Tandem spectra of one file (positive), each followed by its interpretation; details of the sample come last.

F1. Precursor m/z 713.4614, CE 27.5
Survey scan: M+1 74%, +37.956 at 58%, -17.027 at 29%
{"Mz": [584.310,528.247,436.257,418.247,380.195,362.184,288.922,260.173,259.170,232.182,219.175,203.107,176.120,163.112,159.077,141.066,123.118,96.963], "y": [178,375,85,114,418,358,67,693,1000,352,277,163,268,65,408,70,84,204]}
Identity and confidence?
Low-mass fragments fit 163.112 C11H15O+, 159.077 C6H11N2O3+, 141.066 C6H9N2O2+, 123.118 C9H15+. Formula candidates: C38H61N6O7+ 0.14. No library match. Eluted at 6.6 min.

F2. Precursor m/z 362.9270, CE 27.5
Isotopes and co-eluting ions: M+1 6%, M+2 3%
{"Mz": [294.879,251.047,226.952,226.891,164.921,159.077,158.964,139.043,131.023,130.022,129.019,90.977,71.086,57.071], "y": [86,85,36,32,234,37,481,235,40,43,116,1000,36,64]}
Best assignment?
Reads as salt cluster ion (C5H5O10Na6+). (p = 0.94). Eluted at 6.7 min.

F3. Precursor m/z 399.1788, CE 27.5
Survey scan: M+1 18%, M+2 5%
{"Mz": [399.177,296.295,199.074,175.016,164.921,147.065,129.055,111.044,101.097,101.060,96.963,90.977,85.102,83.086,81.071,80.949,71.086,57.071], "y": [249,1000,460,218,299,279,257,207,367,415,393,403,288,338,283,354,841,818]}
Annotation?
Ion formula C18H32KO7+; adduct and structure open. Class: Carboxylic acids and derivatives. Another ion of the same compound would help confirm this. (p = 0.97). Eluted at 6.7 min.

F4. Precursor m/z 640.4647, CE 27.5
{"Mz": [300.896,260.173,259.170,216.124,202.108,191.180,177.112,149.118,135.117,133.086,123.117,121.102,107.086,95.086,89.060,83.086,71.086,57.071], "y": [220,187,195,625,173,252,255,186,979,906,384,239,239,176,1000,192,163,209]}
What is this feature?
Ion formula probably C32H66NO11+. The call may need more than this one scan. (p = 0.79) The spectrum may be mixed. Eluted at 6.6 min.

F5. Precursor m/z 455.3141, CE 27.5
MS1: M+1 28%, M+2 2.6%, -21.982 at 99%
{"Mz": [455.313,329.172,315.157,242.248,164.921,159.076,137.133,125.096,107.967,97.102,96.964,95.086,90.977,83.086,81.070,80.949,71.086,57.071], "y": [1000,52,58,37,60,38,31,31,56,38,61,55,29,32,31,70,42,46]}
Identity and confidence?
Ion formula probably C27H44NaO4+. This scan alone may not settle the call. Eluted at 6.6 min.

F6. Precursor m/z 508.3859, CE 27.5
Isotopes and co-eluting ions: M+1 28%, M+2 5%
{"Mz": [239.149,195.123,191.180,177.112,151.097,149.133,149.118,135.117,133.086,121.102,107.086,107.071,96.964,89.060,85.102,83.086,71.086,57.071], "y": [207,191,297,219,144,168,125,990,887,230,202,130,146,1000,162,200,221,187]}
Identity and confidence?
Fragments: 135.117 C10H15+, 89.060 C4H9O2+. Ion C26H54NO8+, likely [M+NH4]+ of C26H50O8; structure open. (p = 0.76). Eluted at 6.7 min.

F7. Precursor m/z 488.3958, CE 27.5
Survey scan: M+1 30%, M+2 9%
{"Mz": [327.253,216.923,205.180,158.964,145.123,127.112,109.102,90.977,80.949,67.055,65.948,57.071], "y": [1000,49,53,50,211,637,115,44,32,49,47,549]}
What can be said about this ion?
Peaks explained: 327.253 C19H35O4+, 127.112 C8H15O+. Ion formula probably C27H54NO6+. Eluted at 6.6 min.

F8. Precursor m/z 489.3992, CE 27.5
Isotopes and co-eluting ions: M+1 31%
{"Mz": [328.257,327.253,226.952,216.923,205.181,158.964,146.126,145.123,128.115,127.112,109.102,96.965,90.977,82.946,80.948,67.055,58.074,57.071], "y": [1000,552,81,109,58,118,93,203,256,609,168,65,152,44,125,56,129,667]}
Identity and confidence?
Ion formula C27H54NO6+; adduct and structure open. The selected precursor is its M+1 isotope peak. (p = 0.98). Eluted at 6.6 min.

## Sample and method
Sample origin: Homo sapiens
Instrument: Thermo Q Exactive Orbitrap
Extract: acetonitrile phase (polar lipids)
Material: adipose tissue
Clinical group: healthy
This injection: extraction phase: ACN; sample source: Abdominal WAT; chromatography: Reversed phase; Thermo Accucore C18 (150 x 2.1mm,2.6um)
Dataset: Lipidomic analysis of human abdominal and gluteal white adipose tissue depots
